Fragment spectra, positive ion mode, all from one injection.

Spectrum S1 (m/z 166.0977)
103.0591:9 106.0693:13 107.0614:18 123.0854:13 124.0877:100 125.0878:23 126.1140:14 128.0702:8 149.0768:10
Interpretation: Ion formula probably C8H12N3O+. This spectrum alone may not be enough to confirm it. RT 9.1 min.

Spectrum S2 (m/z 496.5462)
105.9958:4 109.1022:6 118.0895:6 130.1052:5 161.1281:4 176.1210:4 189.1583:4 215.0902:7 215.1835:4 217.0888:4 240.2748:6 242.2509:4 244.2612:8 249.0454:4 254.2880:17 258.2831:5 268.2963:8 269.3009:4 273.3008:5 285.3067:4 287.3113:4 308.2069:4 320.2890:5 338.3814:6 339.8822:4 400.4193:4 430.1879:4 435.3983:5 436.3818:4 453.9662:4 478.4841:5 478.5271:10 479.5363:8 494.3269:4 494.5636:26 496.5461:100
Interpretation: Ion formula probably C33H70NO+. This scan alone may not settle the call. RT 9.3 min.

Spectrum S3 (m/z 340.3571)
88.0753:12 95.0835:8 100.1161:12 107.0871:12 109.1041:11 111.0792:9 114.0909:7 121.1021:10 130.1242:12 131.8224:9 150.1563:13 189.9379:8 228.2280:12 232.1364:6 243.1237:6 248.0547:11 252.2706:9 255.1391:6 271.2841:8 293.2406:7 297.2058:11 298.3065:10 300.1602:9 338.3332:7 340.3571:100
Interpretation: Ion formula probably C22H46NO+. This scan alone may not settle the call. RT 9.3 min.

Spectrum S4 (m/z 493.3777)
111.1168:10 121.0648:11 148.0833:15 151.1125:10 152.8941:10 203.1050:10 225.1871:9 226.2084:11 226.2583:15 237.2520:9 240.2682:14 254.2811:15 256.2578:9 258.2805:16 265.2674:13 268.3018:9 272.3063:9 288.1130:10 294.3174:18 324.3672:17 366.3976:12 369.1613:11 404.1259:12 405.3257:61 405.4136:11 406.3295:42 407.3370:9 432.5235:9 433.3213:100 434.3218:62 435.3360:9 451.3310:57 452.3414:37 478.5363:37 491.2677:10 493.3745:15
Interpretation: Neutral losses: C3H6 to 451.3310. By mass alone: 151.1125 C10H15O+, 111.1168 C8H15+. Formula: undetermined. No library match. RT 9.4 min.

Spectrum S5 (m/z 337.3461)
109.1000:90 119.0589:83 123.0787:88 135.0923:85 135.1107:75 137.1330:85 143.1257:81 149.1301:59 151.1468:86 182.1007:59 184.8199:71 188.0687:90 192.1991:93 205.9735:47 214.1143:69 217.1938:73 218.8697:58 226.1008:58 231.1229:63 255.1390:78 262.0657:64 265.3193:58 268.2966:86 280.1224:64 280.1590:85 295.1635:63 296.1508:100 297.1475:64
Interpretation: Ion formula probably C23H45O+. This ion alone may not settle the call. Much of the strong signal is not assigned to this ion. RT 9.4 min.

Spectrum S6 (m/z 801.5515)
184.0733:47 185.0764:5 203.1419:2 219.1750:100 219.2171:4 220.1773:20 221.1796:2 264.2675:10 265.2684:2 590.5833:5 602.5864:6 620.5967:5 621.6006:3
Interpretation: Formula: undetermined. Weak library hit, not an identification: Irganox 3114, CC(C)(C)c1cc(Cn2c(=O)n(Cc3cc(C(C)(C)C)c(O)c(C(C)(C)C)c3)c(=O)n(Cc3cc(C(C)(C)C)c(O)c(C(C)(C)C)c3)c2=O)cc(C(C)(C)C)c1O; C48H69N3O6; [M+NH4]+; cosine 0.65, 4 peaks. RT 9.4 min.

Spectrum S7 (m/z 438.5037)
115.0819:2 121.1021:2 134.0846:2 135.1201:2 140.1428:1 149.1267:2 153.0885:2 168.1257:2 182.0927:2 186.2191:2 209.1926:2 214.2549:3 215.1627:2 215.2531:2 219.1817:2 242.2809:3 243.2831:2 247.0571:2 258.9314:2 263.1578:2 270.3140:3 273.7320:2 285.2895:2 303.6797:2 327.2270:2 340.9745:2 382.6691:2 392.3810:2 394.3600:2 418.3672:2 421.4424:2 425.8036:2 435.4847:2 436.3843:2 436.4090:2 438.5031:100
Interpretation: Ion formula probably C30H64N+. RT 9.4 min.

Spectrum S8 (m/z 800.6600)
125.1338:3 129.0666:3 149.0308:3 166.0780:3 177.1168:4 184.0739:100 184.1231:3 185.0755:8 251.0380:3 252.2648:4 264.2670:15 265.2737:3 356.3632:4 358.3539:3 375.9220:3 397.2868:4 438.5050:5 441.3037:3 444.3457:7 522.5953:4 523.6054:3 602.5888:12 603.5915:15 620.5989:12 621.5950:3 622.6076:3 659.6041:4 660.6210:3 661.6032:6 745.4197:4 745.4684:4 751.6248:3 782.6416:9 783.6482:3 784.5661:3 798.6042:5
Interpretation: Neutral losses: C6H12O6 to 620.5989. Formula: undetermined. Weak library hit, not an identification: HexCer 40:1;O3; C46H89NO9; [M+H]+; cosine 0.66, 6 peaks. RT 9.5 min.

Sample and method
Organism listed for the study: Pseudomonas aeruginosa group
MS platform: maXis
Material: sputum culture in artificial CF medium
Health: cystic fibrosis
Setting: pH 6
Study: WinCF pH Experiments
Keywords: cystic fibrosis
